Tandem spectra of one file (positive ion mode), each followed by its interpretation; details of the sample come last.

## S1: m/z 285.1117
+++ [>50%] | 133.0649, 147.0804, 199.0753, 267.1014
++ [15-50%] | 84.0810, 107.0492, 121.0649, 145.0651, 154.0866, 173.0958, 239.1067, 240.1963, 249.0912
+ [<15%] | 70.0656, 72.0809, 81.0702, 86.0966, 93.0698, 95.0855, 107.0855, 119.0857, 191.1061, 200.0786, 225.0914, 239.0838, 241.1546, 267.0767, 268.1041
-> Precursor loses H2O to 267.1014, 2 H2O to 249.0912, CH2O2 to 239.1067. Fragments with one fitting formula: 154.0866 C8H12NO2+, 119.0857 C9H11+, 107.0855 C8H11+, 95.0855 C7H11+, 93.0698 C7H9+, 86.0966 C5H12N+, 84.0810 C5H10N+, 81.0702 C6H9+, 72.0809 C4H10N+, 70.0656 C4H8N+. Eluted at 2.7 min.

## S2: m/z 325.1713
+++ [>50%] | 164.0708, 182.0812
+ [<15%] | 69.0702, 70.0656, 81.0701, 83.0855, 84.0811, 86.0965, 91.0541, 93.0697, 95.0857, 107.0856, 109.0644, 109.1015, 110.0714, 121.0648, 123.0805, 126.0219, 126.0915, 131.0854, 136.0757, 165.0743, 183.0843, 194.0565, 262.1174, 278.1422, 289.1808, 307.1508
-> Fragments with one fitting formula: 95.0857 C7H11+, 86.0965 C5H12N+, 84.0811 C5H10N+, 70.0656 C4H8N+, 69.0702 C5H9+. Eluted at 2.6 min.

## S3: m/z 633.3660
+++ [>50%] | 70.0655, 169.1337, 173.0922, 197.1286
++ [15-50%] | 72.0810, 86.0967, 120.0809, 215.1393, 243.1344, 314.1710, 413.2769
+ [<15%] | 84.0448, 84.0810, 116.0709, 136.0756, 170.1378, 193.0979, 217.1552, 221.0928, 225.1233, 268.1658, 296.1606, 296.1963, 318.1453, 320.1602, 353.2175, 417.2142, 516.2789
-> Fragments with one fitting formula: 120.0809 C8H10N+, 116.0709 C5H10NO2+, 86.0967 C5H12N+, 72.0810 C4H10N+, 70.0655 C4H8N+. Eluted at 2.6 min.

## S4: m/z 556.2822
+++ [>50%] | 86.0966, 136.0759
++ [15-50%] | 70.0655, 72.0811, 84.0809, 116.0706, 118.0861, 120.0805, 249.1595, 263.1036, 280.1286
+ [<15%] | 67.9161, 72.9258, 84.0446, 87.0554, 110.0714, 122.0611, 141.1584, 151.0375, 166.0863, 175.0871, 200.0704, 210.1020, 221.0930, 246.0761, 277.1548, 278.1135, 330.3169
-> Fragments with one fitting formula: 136.0759 C8H10NO+, 120.0805 C8H10N+, 118.0861 C5H12NO2+, 116.0706 C5H10NO2+, 87.0554 C3H7N2O+, 86.0966 C5H12N+, 84.0809 C5H10N+, 84.0446 C4H6NO+, 72.0811 C4H10N+, 70.0655 C4H8N+. Ranked ion formulas (unconfirmed): C21H42N5O12+ 0.09. Eluted at 2.5 min.

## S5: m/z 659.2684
+++ [>50%] | 163.0607, 335.1361, 615.2784 [C32H40N4NaO7+]
++ [15-50%] | 70.0655 [C4H8N+], 84.0808 [C5H10N+], 86.0967 [C5H12N+], 329.1464, 336.1393, 474.1995, 475.2059, 616.2828
+ [<15%] | 72.0810 [C4H10N+], 84.0444 [C4H6NO+], 87.0553, 110.0712 [C5H8N3+], 116.0708 [C5H10NO2+], 120.0806 [C8H10N+], 129.0656, 162.0528 [C7H9NNaO2+], 166.0870, 173.1283 [C8H17N2O2+], 258.1121, 291.1470 [C17H20N2NaO+], 309.1195, 330.1510, 333.1217, 334.1273, 541.2004
-> Ion formula probably C33H40N4NaO9+. Likely class: Tetrapyrroles and derivatives. (p = 0.74). Eluted at 2.6 min.

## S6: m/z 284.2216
+++ [>50%] | 284.2217 [C16H30NO3+ (precursor)]
+ [<15%] | 69.0702 [C5H9+], 70.0655 [C4H8N+], 81.0702 [C6H9+], 84.0810 [C5H10N+], 93.0699 [C7H9+], 95.0854 [C7H11+], 105.0698 [C8H9+], 107.0492 [C7H7O+], 107.0859 [C8H11+], 109.1011 [C8H13+], 119.0854 [C9H11+], 121.0650 [C8H9O+], 121.1012, 123.0441 [C7H7O2+], 123.0805 [C8H11O+], 133.0647 [C9H9O+], 145.1013 [C11H13+], 149.0598 [C9H9O2+], 152.0706 [C8H10NO2+], 168.1020 [C9H14NO2+], 191.1068, 239.1395, 239.1771, 248.2009 [C16H26NO+], 249.1482, 266.2116 [C16H28NO2+], 267.1584
-> Likely formula C16H29NO3 ([M+H]+, ion C16H30NO3+). (p = 0.71). Eluted at 2.6 min.

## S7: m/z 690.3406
+++ [>50%] | 70.0655 [C4H8N+], 213.1236 [C10H17N2O3+]
++ [15-50%] | 86.0965 [C5H12N+]
+ [<15%] | 72.0811, 84.0446 [C4H6NO+], 84.0809 [C5H10N+], 102.0550, 110.0705, 116.0706 [C5H10NO2+], 120.0805, 129.1024, 136.0756, 166.0865, 211.1419, 213.1439, 214.1263, 230.0849, 311.1052, 329.1151, 333.8402, 347.1274, 385.2186, 416.9957, 424.1923, 447.3487, 481.2673
-> Likely formula C30H51N5O11S ([M+H]+, ion C30H52N5O11S+). (p = 0.87). Eluted at 2.6 min.
Candidates for C30H51N5O11S [M+H]+, with the chance of each: CSCCC(NCC(=O)C(O)C(O)C(O)CO)C(=O)NC(C)C(=O)NC(CC(C)C)C(=O)N1CCCC1C(=O)N1CCCC1C(=O)O (in silico) (20%) | something else (80%)

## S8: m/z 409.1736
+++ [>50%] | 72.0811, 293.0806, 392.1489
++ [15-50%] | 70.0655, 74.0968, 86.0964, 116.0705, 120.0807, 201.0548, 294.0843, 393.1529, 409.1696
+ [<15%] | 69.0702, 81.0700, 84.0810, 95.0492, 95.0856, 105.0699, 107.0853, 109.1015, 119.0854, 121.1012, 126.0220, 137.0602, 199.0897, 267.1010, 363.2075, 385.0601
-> Precursor loses NH3 to 392.1489. Fragments with one fitting formula: 120.0807 C8H10N+, 119.0854 C9H11+, 116.0705 C5H10NO2+, 109.1015 C8H13+, 107.0853 C8H11+, 105.0699 C8H9+, 95.0856 C7H11+, 86.0964 C5H12N+, 84.0810 C5H10N+, 81.0700 C6H9+, 74.0968 C4H12N+, 72.0811 C4H10N+, 70.0655 C4H8N+, 69.0702 C5H9+. Ranked ion formulas (unconfirmed): C21H26N2NaO5+ 0.28. Eluted at 2.7 min.

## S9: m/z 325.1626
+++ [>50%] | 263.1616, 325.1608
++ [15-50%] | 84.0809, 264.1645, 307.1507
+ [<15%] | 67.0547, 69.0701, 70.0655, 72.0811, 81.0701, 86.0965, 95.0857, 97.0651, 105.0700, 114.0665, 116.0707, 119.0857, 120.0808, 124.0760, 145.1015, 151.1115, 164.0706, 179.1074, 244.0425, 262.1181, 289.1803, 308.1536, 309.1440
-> Fragments with one fitting formula: 124.0760 C7H10NO+, 120.0808 C8H10N+, 119.0857 C9H11+, 97.0651 C6H9O+, 95.0857 C7H11+, 86.0965 C5H12N+, 84.0809 C5H10N+, 81.0701 C6H9+, 72.0811 C4H10N+, 70.0655 C4H8N+, 69.0701 C5H9+. Eluted at 2.5 min.

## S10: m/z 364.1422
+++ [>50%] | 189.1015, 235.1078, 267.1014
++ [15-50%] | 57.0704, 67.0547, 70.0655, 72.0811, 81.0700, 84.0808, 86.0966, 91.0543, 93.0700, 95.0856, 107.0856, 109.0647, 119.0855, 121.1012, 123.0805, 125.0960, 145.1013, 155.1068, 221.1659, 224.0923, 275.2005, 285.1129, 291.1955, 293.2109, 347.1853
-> Fragments with one fitting formula: 155.1068 C9H15O2+, 145.1013 C11H13+, 119.0855 C9H11+, 107.0856 C8H11+, 95.0856 C7H11+, 93.0700 C7H9+, 91.0543 C7H7+, 86.0966 C5H12N+, 84.0808 C5H10N+, 81.0700 C6H9+, 72.0811 C4H10N+, 70.0655 C4H8N+, 67.0547 C5H7+, 57.0704 C4H9+. Ranked ion formulas (unconfirmed): C18H23ClN3O3+ 0.14. Eluted at 2.6 min.

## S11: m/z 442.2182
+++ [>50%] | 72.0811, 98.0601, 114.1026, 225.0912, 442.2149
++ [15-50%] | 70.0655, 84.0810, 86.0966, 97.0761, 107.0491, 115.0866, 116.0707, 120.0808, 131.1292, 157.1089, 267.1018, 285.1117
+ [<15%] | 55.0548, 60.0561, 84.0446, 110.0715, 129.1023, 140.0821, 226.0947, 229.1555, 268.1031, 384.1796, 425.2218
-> Fragments with one fitting formula: 131.1292 C5H15N4+, 120.0808 C8H10N+, 116.0707 C5H10NO2+, 115.0866 C5H11N2O+, 97.0761 C5H9N2+, 86.0966 C5H12N+, 84.0810 C5H10N+, 84.0446 C4H6NO+, 72.0811 C4H10N+, 70.0655 C4H8N+, 55.0548 C4H7+. Ranked ion formulas (unconfirmed): C20H32N3O8+ 0.17. Eluted at 2.6 min.

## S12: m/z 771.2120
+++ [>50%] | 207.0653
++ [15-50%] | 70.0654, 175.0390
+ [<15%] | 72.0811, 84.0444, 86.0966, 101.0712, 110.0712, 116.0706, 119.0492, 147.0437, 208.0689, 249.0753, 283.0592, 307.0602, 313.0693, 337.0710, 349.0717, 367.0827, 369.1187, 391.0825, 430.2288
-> Fragments with one fitting formula: 116.0706 C5H10NO2+, 86.0966 C5H12N+, 70.0654 C4H8N+. Eluted at 2.6 min.

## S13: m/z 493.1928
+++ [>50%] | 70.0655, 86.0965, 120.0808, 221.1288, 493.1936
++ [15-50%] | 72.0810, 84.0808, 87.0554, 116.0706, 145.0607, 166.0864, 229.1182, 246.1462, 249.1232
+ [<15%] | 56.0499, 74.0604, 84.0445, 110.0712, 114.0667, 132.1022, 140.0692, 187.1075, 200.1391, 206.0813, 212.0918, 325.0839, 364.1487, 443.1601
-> Precursor loses C5H7NO3 to 364.1487. Fragments with one fitting formula: 145.0607 C5H9N2O3+, 132.1022 C6H14NO2+, 120.0808 C8H10N+, 116.0706 C5H10NO2+, 87.0554 C3H7N2O+, 86.0965 C5H12N+, 84.0808 C5H10N+, 84.0445 C4H6NO+, 74.0604 C3H8NO+, 72.0810 C4H10N+, 70.0655 C4H8N+, 56.0499 C3H6N+. Eluted at 2.5 min.

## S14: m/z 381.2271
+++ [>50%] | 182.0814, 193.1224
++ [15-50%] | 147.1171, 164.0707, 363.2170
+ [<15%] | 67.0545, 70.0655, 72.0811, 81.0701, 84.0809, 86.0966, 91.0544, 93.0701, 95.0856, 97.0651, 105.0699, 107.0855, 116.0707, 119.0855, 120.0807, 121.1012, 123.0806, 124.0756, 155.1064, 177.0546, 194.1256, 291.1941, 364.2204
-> Precursor loses H2O to 363.2170. Fragments with one fitting formula: 147.1171 C11H15+, 120.0807 C8H10N+, 119.0855 C9H11+, 116.0707 C5H10NO2+, 105.0699 C8H9+, 97.0651 C6H9O+, 95.0856 C7H11+, 93.0701 C7H9+, 91.0544 C7H7+, 86.0966 C5H12N+, 84.0809 C5H10N+, 81.0701 C6H9+, 72.0811 C4H10N+, 70.0655 C4H8N+, 67.0545 C5H7+. Eluted at 2.6 min.

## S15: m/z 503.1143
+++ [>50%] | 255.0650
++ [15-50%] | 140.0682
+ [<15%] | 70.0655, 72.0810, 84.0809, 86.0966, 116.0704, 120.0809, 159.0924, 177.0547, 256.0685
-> Fragments with one fitting formula: 86.0966 C5H12N+, 84.0809 C5H10N+, 72.0810 C4H10N+, 70.0655 C4H8N+. Eluted at 2.7 min.

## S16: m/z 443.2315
+++ [>50%] | 70.0655 [C4H8N+], 72.0811 [C4H10N+], 86.0966 [C5H12N+], 114.1028 [C5H12N3+], 443.2261 [C23H31N4O5+ (precursor)]
++ [15-50%] | 84.0811 [C5H10N+], 107.0496 [C7H7O+], 116.0706 [C5H10NO2+], 120.0809 [C8H10N+], 131.1291 [C5H15N4+]
+ [<15%] | 56.0501 [C3H6N+], 60.0562, 84.0448 [C4H6NO+], 89.0597, 95.0495 [C6H7O+], 95.0855 [C7H11+], 97.0761 [C5H9N2+], 98.0601 [C5H8NO+], 110.0710 [C5H8N3+], 114.0662 [C4H8N3O+], 121.1017, 126.0215, 130.0856 [C6H12NO2+], 133.1013 [C10H13+], 140.0689 [C5H8N4O+•], 225.0918 [C15H13O2+], 267.1003, 425.2179 [C23H29N4O4+]
-> Likely formula C23H30N4O5 ([M+H]+, ion C23H31N4O5+). This scan alone may not settle the call. (p = 0.80). Eluted at 2.6 min.

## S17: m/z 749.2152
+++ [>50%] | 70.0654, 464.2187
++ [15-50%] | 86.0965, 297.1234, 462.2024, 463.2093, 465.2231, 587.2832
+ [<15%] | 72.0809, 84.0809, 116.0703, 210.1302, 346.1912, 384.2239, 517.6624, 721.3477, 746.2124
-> Fragments with one fitting formula: 116.0703 C5H10NO2+, 86.0965 C5H12N+, 84.0809 C5H10N+, 72.0809 C4H10N+, 70.0654 C4H8N+. Eluted at 2.6 min.

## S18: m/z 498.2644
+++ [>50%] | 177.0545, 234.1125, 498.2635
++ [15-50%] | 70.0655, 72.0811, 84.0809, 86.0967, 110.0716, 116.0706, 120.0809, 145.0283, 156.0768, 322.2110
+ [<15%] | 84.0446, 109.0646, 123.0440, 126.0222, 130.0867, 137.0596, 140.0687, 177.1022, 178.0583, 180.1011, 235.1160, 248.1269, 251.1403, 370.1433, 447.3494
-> Fragments with one fitting formula: 120.0809 C8H10N+, 116.0706 C5H10NO2+, 86.0967 C5H12N+, 84.0809 C5H10N+, 72.0811 C4H10N+, 70.0655 C4H8N+. Eluted at 2.6 min.

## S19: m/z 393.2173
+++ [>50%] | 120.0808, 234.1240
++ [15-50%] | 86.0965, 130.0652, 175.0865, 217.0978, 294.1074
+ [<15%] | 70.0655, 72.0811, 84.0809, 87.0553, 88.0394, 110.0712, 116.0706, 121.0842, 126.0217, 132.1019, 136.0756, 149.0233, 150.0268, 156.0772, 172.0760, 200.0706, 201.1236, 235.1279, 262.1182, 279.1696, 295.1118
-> Fragments with one fitting formula: 130.0652 C9H8N+, 120.0808 C8H10N+, 116.0706 C5H10NO2+, 87.0553 C3H7N2O+, 86.0965 C5H12N+, 84.0809 C5H10N+, 72.0811 C4H10N+, 70.0655 C4H8N+. Ranked ion formulas (unconfirmed): C24H29N2O3+ 0.47. Eluted at 2.5 min.

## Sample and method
Sample origin: Mus musculus
Mass spectrometer: Q Exactive
Study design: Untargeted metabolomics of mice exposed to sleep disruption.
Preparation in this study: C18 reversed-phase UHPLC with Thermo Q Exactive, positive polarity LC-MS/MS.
Strain: C57BL/6N
Treatment: sleep disruption (group not specified)
Method: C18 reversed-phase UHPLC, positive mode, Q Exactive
Data set: ONR MouseStudy
